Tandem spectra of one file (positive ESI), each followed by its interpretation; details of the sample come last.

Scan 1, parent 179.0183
[101.0044, 100][C2H6NaOS+] [140.0129, 16] [142.9767, 13] [143.9703, 9]
[159.0057, 9] [171.0068, 6]
Interpretation: Ion formula probably C4H12NaO2S2+. A better scan would help confirm this. (p = 0.53). Retention time: 34 s.

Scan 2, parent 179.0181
[89.0074, 10][C3H5OS+] [101.0031, 100][C2H6NaOS+] [110.0100, 10] [119.0511, 9]
[124.9643, 5] [140.0106, 19] [140.9990, 8] [142.9812, 16]
[156.9787, 6] [159.0071, 45]
Interpretation: Ion formula probably C4H12NaO2S2+. (p = 0.64). Retention time: 51 s.

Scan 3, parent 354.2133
[79.0541, 27][C6H7+] [80.0580, 16] [81.0701, 14][C6H9+] [85.0285, 25][C4H5O2+]
[85.0660, 12][C5H9O+] [91.0502, 17] [93.0699, 75][C7H9+] [95.0856, 73][C7H11+]
[97.0653, 79][C6H9O+] [98.9813, 20] [109.1018, 38][C8H13+] [110.1038, 22]
[115.0756, 100][C6H11O2+] [121.1009, 35][C9H13+] [139.1110, 36][C9H15O+] [157.1233, 89][C9H17O2+]
[175.1324, 45][C9H19O3+] [175.1908, 13]
Interpretation: [M+NH4]+ of C15H28O8; a weak lead is C=CC(CO)C(CCO)CCOC1OC(CO)C(O)C(O)C1O or something close to it. (p = 0.63). Retention time: 99 s.
Possible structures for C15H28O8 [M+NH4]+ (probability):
  C=CC(CO)C(CCO)CCOC1OC(CO)C(O)C(O)C1O (0.63)
  something else (0.37)

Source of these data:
Acquired on: Maxis II HD Bruker q-TOF
Run type: standard
Material: (2R,3R,4S,5S,6R)-2-[3-(2-hydroxyethyl)-4-(hydroxymethyl)hex-5-enoxy]-6-(hydroxymethyl)oxane-3,4,5-triol
Title: NIH NGC Natural Products 2406 Standards analyzed by untargeted LC-MS/MS in positive ionization mode - part 1
